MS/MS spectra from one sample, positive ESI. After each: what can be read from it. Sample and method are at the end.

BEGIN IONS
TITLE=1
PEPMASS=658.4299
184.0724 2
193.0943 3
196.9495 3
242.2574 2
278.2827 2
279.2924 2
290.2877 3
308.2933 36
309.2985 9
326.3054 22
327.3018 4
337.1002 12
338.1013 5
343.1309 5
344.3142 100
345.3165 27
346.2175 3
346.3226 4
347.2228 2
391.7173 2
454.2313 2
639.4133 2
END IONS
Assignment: Formula candidates: C38H60NO8+ (score 0.40, explains 83%). Retention 327 s.

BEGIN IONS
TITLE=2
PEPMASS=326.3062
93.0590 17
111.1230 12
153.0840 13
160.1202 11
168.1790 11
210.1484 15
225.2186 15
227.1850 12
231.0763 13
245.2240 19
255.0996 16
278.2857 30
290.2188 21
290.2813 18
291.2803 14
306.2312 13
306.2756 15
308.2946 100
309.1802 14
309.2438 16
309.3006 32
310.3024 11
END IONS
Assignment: Ion C20H40NO2+, likely [M+H]+ of C20H39NO2; structure open. Retention 327 s.

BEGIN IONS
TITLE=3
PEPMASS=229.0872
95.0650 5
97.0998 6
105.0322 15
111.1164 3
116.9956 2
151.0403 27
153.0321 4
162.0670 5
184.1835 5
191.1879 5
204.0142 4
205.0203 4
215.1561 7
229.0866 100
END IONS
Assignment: Best ion formula, uncertain: C14H13O3+. Retention 328 s.

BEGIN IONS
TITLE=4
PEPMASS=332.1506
105.0338 7 C7H5O+
106.0523 10
122.1049 6
124.1146 5
149.0602 100 C9H9O2+
150.0620 14
197.1178 5 C11H17O3+
202.1378 6
209.1111 6
227.1249 6
255.2260 5
268.2308 4
271.2176 6
271.2682 4
296.1536 5
296.2931 8
313.1808 5
313.2429 4
315.1210 7 C18H19O5+
321.1743 7
325.1774 6
330.2628 4
END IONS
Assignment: Ion C18H22NO5+, likely [M+NH4]+ of C18H18O5; structure open. A better scan would help confirm this. Retention 328 s.
Ranked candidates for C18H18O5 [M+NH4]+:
  Diethylene glycol dibenzoate, O=C(OCCOCCOC(=O)c1ccccc1)c1ccccc1 (0.32)
  not listed (0.68)

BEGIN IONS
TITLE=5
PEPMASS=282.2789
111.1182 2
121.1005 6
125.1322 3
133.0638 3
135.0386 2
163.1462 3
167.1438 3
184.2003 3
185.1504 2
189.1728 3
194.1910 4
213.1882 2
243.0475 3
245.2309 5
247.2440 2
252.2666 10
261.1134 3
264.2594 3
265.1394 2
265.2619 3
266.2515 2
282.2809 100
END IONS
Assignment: Ion C18H36NO+, likely [M+H]+ of C18H35NO; structure open. Retention 329 s.

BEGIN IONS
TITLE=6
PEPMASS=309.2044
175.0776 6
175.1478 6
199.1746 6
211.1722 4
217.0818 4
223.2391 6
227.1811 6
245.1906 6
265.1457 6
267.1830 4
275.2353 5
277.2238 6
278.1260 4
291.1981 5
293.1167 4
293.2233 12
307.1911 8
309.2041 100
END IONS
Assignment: Best ion formula, uncertain: C18H29O4+. A better scan would help confirm this. Retention 330 s.

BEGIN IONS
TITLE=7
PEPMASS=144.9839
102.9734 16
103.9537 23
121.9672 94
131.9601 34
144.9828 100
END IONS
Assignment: Likely chromium adduct ion: CrC2H7NO3+. Retention 330 s.

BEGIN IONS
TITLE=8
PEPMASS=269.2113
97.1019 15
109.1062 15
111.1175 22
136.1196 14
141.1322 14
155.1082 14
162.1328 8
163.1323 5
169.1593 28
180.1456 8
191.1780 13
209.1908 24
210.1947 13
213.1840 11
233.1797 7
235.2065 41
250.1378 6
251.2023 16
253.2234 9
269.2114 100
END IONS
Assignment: Best ion formula, uncertain: C16H29O3+. Retention 330 s.

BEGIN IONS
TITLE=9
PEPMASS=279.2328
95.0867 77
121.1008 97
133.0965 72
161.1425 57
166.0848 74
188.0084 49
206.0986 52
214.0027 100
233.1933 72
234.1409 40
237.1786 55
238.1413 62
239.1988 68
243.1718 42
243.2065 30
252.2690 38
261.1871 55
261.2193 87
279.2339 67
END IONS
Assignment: Composition C18H31O2+; not identified further. A better scan would help confirm this. Retention 331 s.

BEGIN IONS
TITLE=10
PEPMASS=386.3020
111.1152 3
113.0719 7 C5H9N2O+
114.0555 4
130.1031 4
151.0976 3
159.0754 47 C6H11N2O3+
160.0825 9
173.0747 4
176.1004 3
190.0870 3
211.2046 6 C14H27O+
228.2290 3
237.2224 4 C16H29O+
268.2673 3
284.3136 4
350.3010 5
351.3161 3
369.2760 100 C20H37N2O4+
370.2826 19
371.2729 3
384.3100 3
386.3065 8
END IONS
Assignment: [M+H]+ of C20H39N3O4; a weak lead is Citrulline-C14:0, CCCCCCCCCCCCCC(=O)NC(CCCNC(N)=O)C(=O)O or something close to it. The candidate was generated in silico. Likely class: Carboxylic acids and derivatives. Retention 334 s.
Ranked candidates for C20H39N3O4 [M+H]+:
  Citrulline-C14:0, CCCCCCCCCCCCCC(=O)NC(CCCNC(N)=O)C(=O)O (in silico) (0.52)
  not listed (0.48)

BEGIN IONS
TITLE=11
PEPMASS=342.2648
105.0309 10
106.0507 100 C3H8NO3+
107.0542 17
109.1017 7 C8H13+
121.1063 17
132.1080 7
133.1080 9
137.1387 11
149.1397 13
163.0776 9
171.1168 10 C13H15+
197.1286 9
202.1085 9 C9H16NO4+
220.2133 7
221.1717 11
240.2329 17 C15H30NO+
267.1571 10
324.2547 11 C19H34NO3+
326.3060 9
340.2367 8
340.3617 8
342.2646 69 C19H36NO4+ precursor
END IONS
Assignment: Best ion formula, uncertain: C19H36NO4+. Retention 334 s.

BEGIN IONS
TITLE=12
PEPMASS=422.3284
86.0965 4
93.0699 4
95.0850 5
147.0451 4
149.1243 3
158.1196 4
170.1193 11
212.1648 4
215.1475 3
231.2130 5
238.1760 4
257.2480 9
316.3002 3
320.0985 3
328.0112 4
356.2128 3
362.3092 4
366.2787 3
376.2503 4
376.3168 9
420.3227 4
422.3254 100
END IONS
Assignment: Best ion formula, uncertain: C25H44NO4+. A better scan would help confirm this. Retention 335 s.

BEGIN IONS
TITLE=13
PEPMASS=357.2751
83.0577 7
84.0477 13
95.0854 10 C7H11+
121.1000 10 C9H13+
129.0660 64 C5H9N2O2+
130.0475 89
131.0524 6
147.0752 50 C5H11N2O3+
151.1487 7 C11H19+
163.1549 7
191.0964 8
211.2048 26 C14H27O+
228.2325 21 C14H30NO+
235.2027 8 C11H27N2O3+
297.2515 13 C17H33N2O2+
311.2277 9
320.2834 8
337.2661 8
339.2645 12 C19H35N2O3+
340.2540 27
341.2526 17
357.2730 100 C19H37N2O4+ precursor
END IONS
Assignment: [M+H]+ of C19H36N2O4; a weak lead is Gln-C14:0, CCCCCCCCCCCCCC(=O)NC(CCC(N)=O)C(=O)O or something close to it. Likely class: Carboxylic acids and derivatives. Retention 336 s.
Ranked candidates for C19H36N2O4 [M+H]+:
  Gln-C14:0, CCCCCCCCCCCCCC(=O)NC(CCC(N)=O)C(=O)O (0.58)
  not listed (0.42)

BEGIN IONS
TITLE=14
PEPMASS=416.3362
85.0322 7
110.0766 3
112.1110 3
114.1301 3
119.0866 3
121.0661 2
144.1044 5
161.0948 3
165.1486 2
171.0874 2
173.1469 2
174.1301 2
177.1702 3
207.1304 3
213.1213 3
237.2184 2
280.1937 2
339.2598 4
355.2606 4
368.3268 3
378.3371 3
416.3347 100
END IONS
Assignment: Best ion formula, uncertain: C23H46NO5+. A better scan would help confirm this. Retention 336 s.

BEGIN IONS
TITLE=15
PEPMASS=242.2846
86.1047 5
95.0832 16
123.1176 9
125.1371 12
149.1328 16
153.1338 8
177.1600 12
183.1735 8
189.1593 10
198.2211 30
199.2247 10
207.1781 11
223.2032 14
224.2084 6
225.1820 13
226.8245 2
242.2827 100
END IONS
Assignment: Best ion formula, uncertain: C16H36N+. Retention 337 s.

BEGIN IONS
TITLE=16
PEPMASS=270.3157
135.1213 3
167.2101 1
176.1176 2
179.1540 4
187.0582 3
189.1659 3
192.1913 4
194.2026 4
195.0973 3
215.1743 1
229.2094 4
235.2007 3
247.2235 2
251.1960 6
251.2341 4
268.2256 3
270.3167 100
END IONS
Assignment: Best ion formula, uncertain: C18H40N+. Retention 337 s.

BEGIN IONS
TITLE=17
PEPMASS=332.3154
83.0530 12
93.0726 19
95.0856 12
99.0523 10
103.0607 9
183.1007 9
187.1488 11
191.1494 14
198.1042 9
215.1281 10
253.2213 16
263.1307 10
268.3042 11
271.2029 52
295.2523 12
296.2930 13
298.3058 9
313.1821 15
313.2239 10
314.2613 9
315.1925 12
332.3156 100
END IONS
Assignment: Best ion formula, uncertain: C19H42NO3+. Much of the strong signal is not assigned to this ion. Retention 340 s.

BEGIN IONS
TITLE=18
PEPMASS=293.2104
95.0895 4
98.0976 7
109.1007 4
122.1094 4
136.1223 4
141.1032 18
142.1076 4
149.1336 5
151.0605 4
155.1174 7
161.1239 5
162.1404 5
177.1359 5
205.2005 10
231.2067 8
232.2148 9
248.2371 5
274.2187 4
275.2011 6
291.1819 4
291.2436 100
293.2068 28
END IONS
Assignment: Best ion formula, uncertain: C18H29O3+. A better scan would help confirm this. Much of the strong signal is not assigned to this ion. Retention 340 s.

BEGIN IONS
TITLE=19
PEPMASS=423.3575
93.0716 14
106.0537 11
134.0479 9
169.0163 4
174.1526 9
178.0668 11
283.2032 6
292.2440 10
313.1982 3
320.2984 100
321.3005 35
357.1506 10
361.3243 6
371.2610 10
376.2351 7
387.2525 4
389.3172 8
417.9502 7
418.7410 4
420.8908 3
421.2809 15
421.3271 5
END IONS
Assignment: Best ion formula, uncertain: C25H47N2O3+. Much of the strong signal is not assigned to this ion. Retention 340 s.

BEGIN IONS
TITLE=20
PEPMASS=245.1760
97.0976 11
107.0817 3
125.0967 14 C8H13O+
135.0823 3
153.0871 5
171.0968 2
171.1357 5
172.1100 3
175.1049 3
199.1290 3
200.1268 2
200.1360 2
204.1301 2
209.1275 2
217.1437 100 C11H21O4+
218.1437 15
227.1984 2
229.1965 3
231.1580 3
232.1574 4
245.1785 11
END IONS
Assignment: Ion C13H25O4+, likely [M+H]+ of C13H24O4; structure open. A better scan would help confirm this. Retention 341 s.
Ranked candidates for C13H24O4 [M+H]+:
  Diethyl azelate, CCOC(=O)CCCCCCCC(=O)OCC (0.10)
  diethyl 2-hexylpropanedioate, CCCCCCC(C(=O)OCC)C(=O)OCC (0.04)
  not listed (0.86)

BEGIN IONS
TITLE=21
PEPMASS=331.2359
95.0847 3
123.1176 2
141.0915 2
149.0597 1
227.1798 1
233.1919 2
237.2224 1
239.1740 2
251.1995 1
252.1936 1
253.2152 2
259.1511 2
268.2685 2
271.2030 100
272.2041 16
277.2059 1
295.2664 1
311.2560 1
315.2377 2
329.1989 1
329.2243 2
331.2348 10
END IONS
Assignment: Formula candidates: C20H31N2O2+ (score 0.26, explains 65%). Retention 342 s.

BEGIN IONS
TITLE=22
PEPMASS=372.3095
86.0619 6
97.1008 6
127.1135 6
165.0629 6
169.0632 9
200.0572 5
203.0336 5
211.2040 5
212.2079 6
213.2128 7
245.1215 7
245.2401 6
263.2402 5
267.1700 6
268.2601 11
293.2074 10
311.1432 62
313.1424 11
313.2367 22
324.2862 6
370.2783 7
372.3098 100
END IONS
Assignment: Best ion formula, uncertain: C21H42NO4+. Retention 342 s.

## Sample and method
Source: Homo sapiens
MS platform: maXis
Preparation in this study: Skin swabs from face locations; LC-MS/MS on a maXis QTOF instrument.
Treatment: Colgate facial cleanser
Time: day 14, 0 hours after use
Material: facial skin swab
Data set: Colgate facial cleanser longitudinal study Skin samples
